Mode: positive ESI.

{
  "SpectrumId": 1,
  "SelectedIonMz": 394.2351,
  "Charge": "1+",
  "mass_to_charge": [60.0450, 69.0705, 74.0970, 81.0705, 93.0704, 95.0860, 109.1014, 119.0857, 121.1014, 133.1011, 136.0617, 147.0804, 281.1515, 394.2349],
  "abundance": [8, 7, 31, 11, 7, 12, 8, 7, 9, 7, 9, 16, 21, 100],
  "ion": ["C2H6NO+", "C5H9+", "C4H12N+", "C6H9+", "C7H9+", "C7H11+", "C8H13+", "C9H11+", "", "", "", "C10H11O+", "C17H22NaO2+", "C23H33NNaO3+ (precursor)"]
}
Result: Best ion formula, uncertain: C23H33NNaO3+. Another ion of the same compound would help confirm this. RT = 9.0 min

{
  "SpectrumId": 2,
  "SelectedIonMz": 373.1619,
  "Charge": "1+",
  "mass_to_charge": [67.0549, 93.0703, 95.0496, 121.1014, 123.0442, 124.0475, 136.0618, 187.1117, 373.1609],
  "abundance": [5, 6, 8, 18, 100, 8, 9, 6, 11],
  "ion": ["C5H7+", "C7H9+", "C6H7O+", "", "C7H7O2+", "", "", "C13H15O+", "C19H26NaO6+ (precursor)"]
}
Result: Best ion formula, uncertain: C19H26NaO6+. This spectrum alone may not be enough to confirm it. RT = 9.0 min

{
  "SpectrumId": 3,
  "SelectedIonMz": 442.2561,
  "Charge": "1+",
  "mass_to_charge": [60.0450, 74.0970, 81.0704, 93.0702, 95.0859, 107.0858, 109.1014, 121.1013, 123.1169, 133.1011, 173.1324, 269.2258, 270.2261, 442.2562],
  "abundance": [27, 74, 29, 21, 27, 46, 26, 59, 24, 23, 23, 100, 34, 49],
  "ion": ["C2H6NO+", "C4H12N+", "C6H9+", "C7H9+", "C7H11+", "C8H11+", "C8H13+", "", "", "", "", "C20H29+", "", "C24H37NNaO5+ (precursor)"]
}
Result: Best ion formula, uncertain: C24H37NNaO5+. Another ion of the same compound would help confirm this. RT = 9.0 min

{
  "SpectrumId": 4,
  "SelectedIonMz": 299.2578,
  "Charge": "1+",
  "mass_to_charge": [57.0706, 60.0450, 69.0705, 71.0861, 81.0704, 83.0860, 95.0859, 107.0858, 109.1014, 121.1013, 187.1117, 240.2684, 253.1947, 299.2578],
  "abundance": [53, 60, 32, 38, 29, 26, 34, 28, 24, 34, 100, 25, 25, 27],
  "ion": ["C4H9+", "", "C5H9+", "C5H11+", "C6H9+", "C6H11+", "C7H11+", "C8H11+", "C8H13+", "", "", "", "", "C18H35O3+ (precursor)"]
}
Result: Composition C18H35O3+; not identified further. RT = 9.0 min

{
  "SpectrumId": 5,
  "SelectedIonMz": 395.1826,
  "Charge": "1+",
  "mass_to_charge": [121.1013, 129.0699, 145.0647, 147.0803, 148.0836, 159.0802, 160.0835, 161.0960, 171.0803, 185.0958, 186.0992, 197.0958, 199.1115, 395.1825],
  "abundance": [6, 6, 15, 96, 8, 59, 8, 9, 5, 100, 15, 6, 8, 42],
  "ion": ["", "C10H9+", "C10H9O+", "C10H11O+", "", "C11H11O+", "", "C11H13O+", "C12H11O+", "C13H13O+", "", "C14H13O+", "C14H15O+", "C22H28NaO5+ (precursor)"]
}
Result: Likely formula C22H28O5 ([M+Na]+, ion C22H28NaO5+). RT = 9.0 min

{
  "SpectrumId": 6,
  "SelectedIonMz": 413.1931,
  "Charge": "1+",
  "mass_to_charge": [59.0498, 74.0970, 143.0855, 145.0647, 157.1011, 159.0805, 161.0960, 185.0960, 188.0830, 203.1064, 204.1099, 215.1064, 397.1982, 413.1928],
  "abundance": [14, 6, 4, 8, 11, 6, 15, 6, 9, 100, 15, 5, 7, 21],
  "ion": ["C3H7O+", "", "C11H11+", "C10H9O+", "", "C11H11O+", "C11H13O+", "C13H13O+", "", "C13H15O2+", "", "C14H15O2+", "", "C22H30NaO6+ (precursor)"]
}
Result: Likely formula C22H30O6 ([M+Na]+, ion C22H30NaO6+). RT = 9.0 min

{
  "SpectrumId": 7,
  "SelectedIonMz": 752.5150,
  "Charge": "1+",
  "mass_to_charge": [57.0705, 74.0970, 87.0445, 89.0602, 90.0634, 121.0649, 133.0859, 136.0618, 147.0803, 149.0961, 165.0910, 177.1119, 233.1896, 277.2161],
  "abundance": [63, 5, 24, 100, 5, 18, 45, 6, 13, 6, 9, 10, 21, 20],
  "ion": ["C4H9+ from *C(C)(C)C", "", "C4H7O2+", "C4H9O2+ from *CCOCCO", "", "C8H9O+", "", "", "C10H11O+", "C10H13O+", "C10H13O2+", "C8H17O4+ from *CCOCCOCCOCCO", "C16H25O+ from *CCOc1ccc(C(C)(C)CC(C)(C)C)cc1", "C18H29O2+ from *CCOCCOc1ccc(C(C)(C)CC(C)(C)C)cc1"]
}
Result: [M+NH4]+ of C38H70O13, probably CC(C)(C)CC(C)(C)c1ccc(OCCOCCOCCOCCOCCOCCOCCOCCOCCOCCOCCOCCO)cc1. Likely class: Benzene and substituted derivatives. RT = 9.0 min.
Ranked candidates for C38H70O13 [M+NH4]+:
  CC(C)(C)CC(C)(C)c1ccc(OCCOCCOCCOCCOCCOCCOCCOCCOCCOCCOCCOCCO)cc1: 0.74
  CCCCCCCCc1ccc(OCCOCCOCCOCCOCCOCCOCCOCCOCCOCCOCCOCCO)cc1: 0.04
  other: 0.22

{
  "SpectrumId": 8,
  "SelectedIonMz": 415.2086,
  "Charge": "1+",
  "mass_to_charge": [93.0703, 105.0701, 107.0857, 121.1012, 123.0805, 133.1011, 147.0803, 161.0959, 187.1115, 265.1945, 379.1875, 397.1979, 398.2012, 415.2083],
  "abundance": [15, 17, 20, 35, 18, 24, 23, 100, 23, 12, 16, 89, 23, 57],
  "ion": ["C7H9+", "C8H9+", "C8H11+", "", "C8H11O+", "", "C10H11O+", "C11H13O+", "C13H15O+", "C20H25+", "", "C22H30NaO5+ (loss of H2O)", "", "C22H32NaO6+ (precursor)"]
}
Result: Likely formula C22H32O6 ([M+Na]+, ion C22H32NaO6+). RT = 9.0 min

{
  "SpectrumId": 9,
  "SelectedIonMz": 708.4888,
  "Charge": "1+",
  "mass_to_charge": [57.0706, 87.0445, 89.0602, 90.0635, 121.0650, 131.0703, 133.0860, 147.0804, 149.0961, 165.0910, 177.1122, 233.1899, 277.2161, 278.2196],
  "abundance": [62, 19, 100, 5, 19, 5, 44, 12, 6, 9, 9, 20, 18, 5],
  "ion": ["C4H9+ from *C(C)(C)C", "C4H7O2+", "C4H9O2+ from *CCOCCO", "", "C8H9O+", "C6H11O3+", "", "C10H11O+", "C10H13O+", "C10H13O2+", "C8H17O4+ from *CCOCCOCCOCCO", "C16H25O+ from *CCOc1ccc(C(C)(C)CC(C)(C)C)cc1", "C18H29O2+ from *CCOCCOc1ccc(C(C)(C)CC(C)(C)C)cc1", ""]
}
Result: [M+NH4]+ of C36H66O12, probably Octoxynol-11, CC(C)(C)CC(C)(C)c1ccc(OCCOCCOCCOCCOCCOCCOCCOCCOCCOCCOCCO)cc1. Likely class: Benzene and substituted derivatives. RT = 9.0 min.
Ranked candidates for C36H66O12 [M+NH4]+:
  Octoxynol-11, CC(C)(C)CC(C)(C)c1ccc(OCCOCCOCCOCCOCCOCCOCCOCCOCCOCCOCCO)cc1: 0.75
  CCCCCCCCc1ccc(OCCOCCOCCOCCOCCOCCOCCOCCOCCOCCOCCO)cc1: 0.03
  other: 0.22

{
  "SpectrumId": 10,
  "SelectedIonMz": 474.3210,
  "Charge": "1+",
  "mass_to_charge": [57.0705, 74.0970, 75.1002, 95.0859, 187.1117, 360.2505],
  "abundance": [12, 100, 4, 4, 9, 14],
  "ion": ["C4H9+", "C4H12N+", "", "C7H11+", "C13H15O+", ""]
}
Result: Best ion formula, uncertain: C28H44NO5+. RT = 9.0 min

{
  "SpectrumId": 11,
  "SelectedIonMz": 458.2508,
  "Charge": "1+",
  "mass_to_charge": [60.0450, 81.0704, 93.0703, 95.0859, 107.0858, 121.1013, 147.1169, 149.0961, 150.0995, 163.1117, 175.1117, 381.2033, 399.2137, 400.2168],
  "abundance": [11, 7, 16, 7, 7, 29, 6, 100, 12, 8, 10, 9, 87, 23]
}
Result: Fragments with one fitting formula: 163.1117 C11H15O+, 149.0961 C10H13O+, 107.0858 C8H11+, 95.0859 C7H11+, 93.0703 C7H9+, 81.0704 C6H9+. Formula candidates: C24H37NNaO6+ (score 0.13, explains 81%). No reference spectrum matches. RT = 9.0 min

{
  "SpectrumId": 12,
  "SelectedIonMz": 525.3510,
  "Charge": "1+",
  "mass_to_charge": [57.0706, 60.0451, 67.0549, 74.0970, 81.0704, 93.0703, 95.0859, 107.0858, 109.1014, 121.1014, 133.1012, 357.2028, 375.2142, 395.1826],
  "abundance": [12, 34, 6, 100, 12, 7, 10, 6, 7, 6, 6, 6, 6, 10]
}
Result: Fragments with one fitting formula: 109.1014 C8H13+, 107.0858 C8H11+, 95.0859 C7H11+, 93.0703 C7H9+, 81.0704 C6H9+. No formula scored well. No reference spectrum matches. RT = 9.1 min

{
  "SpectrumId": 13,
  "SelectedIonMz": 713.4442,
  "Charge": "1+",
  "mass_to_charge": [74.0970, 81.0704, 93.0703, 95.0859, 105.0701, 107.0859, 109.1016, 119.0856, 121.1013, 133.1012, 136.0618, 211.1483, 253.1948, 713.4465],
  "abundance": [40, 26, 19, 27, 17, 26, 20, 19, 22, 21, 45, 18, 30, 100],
  "ion": ["", "C6H9+", "C7H9+", "C7H11+", "C8H9+", "C8H11+", "C8H13+", "C9H11+", "", "", "", "C16H19+", "C19H25+", "C36H66NaO12+ (precursor)"]
}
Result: Composition C36H66NaO12+; not identified further. Likely class: Benzene and substituted derivatives. Another ion of the same compound would help confirm this. RT = 9.1 min

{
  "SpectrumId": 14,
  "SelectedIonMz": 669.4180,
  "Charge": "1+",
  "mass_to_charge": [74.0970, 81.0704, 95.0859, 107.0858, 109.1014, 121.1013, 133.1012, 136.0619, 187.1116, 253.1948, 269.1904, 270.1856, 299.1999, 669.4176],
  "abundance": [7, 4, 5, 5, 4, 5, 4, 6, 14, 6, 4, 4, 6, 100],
  "ion": ["", "C6H9+", "C7H11+", "C8H11+", "C8H13+", "", "", "", "C13H15O+", "C19H25+", "C19H25O+", "", "", "C34H62NaO11+ (precursor)"]
}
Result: Likely formula C34H62O11 ([M+Na]+, ion C34H62NaO11+). Another ion of the same compound would help confirm this. RT = 9.1 min

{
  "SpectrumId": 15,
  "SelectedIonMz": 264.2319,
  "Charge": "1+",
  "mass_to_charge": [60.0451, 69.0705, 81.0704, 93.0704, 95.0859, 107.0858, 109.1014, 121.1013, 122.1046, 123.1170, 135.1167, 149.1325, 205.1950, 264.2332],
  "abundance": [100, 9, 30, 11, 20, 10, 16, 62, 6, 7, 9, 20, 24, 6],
  "ion": ["C2H6NO+", "C5H9+", "C6H9+", "C7H9+", "C7H11+", "C8H11+", "C8H13+", "", "", "", "", "C11H17+", "C15H25+ (loss of C2H5NO)", "C17H30NO+ (precursor)"]
}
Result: Likely formula C17H29NO ([M+H]+, ion C17H30NO+). RT = 9.1 min

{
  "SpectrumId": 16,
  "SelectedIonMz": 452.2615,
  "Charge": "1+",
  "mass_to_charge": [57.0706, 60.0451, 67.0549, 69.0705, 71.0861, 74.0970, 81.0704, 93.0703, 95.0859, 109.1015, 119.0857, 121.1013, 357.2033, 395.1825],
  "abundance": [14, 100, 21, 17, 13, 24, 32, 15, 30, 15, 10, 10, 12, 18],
  "ion": ["C4H9+", "C2H6NO+", "C5H7+", "C5H9+", "C5H11+", "C4H12N+", "C6H9+", "C7H9+", "C7H11+", "C8H13+", "C9H11+", "", "", ""]
}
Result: Best ion formula, uncertain: C22H39NNaO7+. Another ion of the same compound would help confirm this. RT = 9.1 min

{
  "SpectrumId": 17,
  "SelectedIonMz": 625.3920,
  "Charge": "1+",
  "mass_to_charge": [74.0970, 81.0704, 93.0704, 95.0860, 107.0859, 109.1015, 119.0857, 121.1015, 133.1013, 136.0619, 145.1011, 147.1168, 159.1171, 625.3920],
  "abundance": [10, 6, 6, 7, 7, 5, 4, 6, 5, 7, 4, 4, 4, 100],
  "ion": ["", "C6H9+", "C7H9+", "C7H11+", "C8H11+", "C8H13+", "C9H11+", "", "", "", "", "", "", "C32H58NaO10+ (precursor)"]
}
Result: Likely formula C32H58O10 ([M+Na]+, ion C32H58NaO10+). Another ion of the same compound would help confirm this. RT = 9.1 min

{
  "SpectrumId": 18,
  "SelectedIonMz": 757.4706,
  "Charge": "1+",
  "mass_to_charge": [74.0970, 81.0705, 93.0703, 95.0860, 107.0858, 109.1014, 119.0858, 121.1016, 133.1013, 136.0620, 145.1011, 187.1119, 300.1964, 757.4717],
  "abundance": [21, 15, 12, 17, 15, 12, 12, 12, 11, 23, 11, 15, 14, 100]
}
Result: Fragments with one fitting formula: 119.0858 C9H11+, 109.1014 C8H13+, 107.0858 C8H11+, 95.0860 C7H11+, 93.0703 C7H9+. No formula scored well. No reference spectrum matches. RT = 9.1 min

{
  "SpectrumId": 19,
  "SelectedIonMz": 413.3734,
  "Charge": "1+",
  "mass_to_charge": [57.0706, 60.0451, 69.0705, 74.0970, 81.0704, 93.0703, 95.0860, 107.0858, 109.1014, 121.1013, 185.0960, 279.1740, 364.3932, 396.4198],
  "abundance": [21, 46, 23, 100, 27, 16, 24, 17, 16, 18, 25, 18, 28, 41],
  "ion": ["C4H9+", "C2H6NO+", "C5H9+", "C4H12N+", "C6H9+", "C7H9+", "C7H11+", "C8H11+", "C8H13+", "", "", "", "", ""]
}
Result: Best ion formula, uncertain: C24H49N2O3+. Another ion of the same compound would help confirm this. RT = 9.1 min

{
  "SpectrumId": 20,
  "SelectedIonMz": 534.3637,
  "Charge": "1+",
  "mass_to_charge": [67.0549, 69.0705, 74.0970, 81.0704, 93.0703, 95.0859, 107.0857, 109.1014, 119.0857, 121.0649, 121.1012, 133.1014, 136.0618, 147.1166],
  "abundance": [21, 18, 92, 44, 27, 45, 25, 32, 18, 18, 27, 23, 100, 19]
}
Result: Fragments with one fitting formula: 121.0649 C8H9O+, 119.0857 C9H11+, 109.1014 C8H13+, 107.0857 C8H11+, 95.0859 C7H11+, 93.0703 C7H9+, 81.0704 C6H9+, 74.0970 C4H12N+. No formula scored well. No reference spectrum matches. RT = 9.1 min

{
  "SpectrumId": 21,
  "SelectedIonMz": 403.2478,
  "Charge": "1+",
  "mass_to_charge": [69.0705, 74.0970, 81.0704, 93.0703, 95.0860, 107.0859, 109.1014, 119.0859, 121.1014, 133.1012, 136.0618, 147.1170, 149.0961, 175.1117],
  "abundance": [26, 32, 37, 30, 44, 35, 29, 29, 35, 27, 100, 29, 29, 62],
  "ion": ["C5H9+", "", "C6H9+", "C7H9+", "C7H11+", "C8H11+", "C8H13+", "C9H11+", "", "", "", "", "C10H13O+", "C12H15O+"]
}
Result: Best ion formula, uncertain: C24H35O5+. Likely class: Prenol lipids. RT = 9.1 min.
Ranked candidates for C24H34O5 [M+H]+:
  Gamabufotalin, CC12CCC(O)CC1CCC1C2C(O)CC2(C)C(c3ccc(=O)oc3)CCC12O: 0.25
  other: 0.75

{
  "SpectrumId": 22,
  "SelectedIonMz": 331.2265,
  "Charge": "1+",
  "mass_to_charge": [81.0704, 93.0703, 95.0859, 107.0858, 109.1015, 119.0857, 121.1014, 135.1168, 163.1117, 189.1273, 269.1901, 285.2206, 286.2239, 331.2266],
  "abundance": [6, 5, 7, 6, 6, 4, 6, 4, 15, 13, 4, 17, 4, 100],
  "ion": ["C6H9+", "C7H9+", "C7H11+", "C8H11+", "C8H13+", "C9H11+", "", "", "C11H15O+", "C13H17O+", "C19H25O+ (loss of C2H6O2)", "", "", "C21H31O3+ (precursor)"]
}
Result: Likely formula C21H30O3 ([M+H]+, ion C21H31O3+). Likely class: Prenol lipids. RT = 9.1 min

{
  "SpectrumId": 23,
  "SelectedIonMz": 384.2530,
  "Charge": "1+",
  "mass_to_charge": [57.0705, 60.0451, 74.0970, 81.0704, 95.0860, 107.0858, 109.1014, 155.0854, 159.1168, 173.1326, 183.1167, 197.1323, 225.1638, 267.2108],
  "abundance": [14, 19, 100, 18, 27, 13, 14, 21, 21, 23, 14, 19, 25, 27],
  "ion": ["C4H9+", "C2H6NO+", "C4H12N+", "C6H9+", "C7H11+", "C8H11+", "C8H13+", "C12H11+", "", "", "C14H15+", "C15H17+", "C17H21+", "C20H27+"]
}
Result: Best ion formula, uncertain: C24H34NO3+. RT = 9.1 min

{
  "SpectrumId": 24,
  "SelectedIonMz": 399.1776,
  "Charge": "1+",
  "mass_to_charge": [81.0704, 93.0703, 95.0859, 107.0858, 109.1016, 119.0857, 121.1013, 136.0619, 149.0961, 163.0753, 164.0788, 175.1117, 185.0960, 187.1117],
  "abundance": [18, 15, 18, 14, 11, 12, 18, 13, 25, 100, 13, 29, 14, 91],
  "ion": ["C6H9+", "C7H9+", "C7H11+", "C8H11+", "C8H13+", "C9H11+", "", "", "C10H13O+", "C10H11O2+", "", "C12H15O+", "C13H13O+", "C13H15O+"]
}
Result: Best ion formula, uncertain: C21H28NaO6+. Another ion of the same compound would help confirm this. RT = 9.2 min

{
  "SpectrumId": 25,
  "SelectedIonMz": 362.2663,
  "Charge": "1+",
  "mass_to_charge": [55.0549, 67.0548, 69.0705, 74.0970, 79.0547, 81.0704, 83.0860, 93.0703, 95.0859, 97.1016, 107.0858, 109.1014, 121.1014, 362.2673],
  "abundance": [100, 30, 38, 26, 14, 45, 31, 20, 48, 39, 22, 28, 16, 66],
  "ion": ["C4H7+", "C5H7+", "C5H9+", "C4H12N+", "C6H7+", "C6H9+", "C6H11+", "C7H9+", "C7H11+", "C7H13+", "C8H11+", "C8H13+", "", "C20H37NNaO3+ (precursor)"]
}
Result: Likely formula C20H37NO3 ([M+Na]+, ion C20H37NNaO3+). Another ion of the same compound would help confirm this. RT = 9.2 min

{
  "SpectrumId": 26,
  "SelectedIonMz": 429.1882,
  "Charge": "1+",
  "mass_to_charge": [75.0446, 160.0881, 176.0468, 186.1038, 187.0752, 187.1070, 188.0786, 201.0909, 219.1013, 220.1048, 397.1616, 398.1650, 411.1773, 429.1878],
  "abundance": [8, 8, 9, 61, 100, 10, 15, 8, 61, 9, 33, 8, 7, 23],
  "ion": ["C3H7O2+", "", "", "C13H14O+•", "C12H11O2+", "", "", "C13H13O2+", "C13H15O3+", "", "C21H26NaO6+ (loss of CH4O)", "", "C22H28NaO6+ (loss of H2O)", "C22H30NaO7+ (precursor)"]
}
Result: Likely formula C22H30O7 ([M+Na]+, ion C22H30NaO7+). A better scan would help confirm this. RT = 9.2 min

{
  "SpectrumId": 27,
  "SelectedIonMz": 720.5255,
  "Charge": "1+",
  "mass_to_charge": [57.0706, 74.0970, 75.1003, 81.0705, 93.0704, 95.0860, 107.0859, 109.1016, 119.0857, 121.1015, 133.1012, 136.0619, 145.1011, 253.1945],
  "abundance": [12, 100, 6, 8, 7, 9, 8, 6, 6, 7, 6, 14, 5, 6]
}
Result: Fragments with one fitting formula: 119.0857 C9H11+, 109.1016 C8H13+, 107.0859 C8H11+, 95.0860 C7H11+, 93.0704 C7H9+. No formula scored well. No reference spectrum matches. RT = 9.2 min

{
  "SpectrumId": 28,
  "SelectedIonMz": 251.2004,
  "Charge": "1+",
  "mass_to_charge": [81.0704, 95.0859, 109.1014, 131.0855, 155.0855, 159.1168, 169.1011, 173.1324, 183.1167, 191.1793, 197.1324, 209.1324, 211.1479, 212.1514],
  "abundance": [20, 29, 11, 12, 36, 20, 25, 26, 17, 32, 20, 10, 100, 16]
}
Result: Likely formula C16H26O2 ([M+H]+, ion C16H27O2+). Some main peaks are unassigned, so the spectrum may be mixed. RT = 9.2 min

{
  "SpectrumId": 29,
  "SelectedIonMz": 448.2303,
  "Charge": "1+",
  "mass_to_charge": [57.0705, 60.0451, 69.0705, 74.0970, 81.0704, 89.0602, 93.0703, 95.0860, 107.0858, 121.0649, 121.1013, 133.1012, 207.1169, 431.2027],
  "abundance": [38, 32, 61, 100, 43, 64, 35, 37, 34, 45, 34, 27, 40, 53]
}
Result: Fragments with one fitting formula: 121.0649 C8H9O+, 107.0858 C8H11+, 95.0860 C7H11+, 93.0703 C7H9+, 89.0602 C4H9O2+, 81.0704 C6H9+, 74.0970 C4H12N+. Possible markers: 89.0602 (polyethylene glycol unit). No formula scored well. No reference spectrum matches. RT = 9.2 min

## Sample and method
Source given for the study: environmental samples
Mass spectrometer: Q Exactive HF
Preparation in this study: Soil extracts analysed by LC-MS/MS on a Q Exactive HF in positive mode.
Study design: Non-targeted LC-MS/MS profiling of the soil metabolome from a forest, sampled. The runs are soil samples with blanks and pooled QC; no treatment groups are defined.
Setting: forest
Material: forest soil
Method: positive mode LC-MS/MS, Q Exactive HF
Project: Tuebingen Forest Soil Meta-Metabolome
Tags: Soil, Meta-Metabolome
Accession: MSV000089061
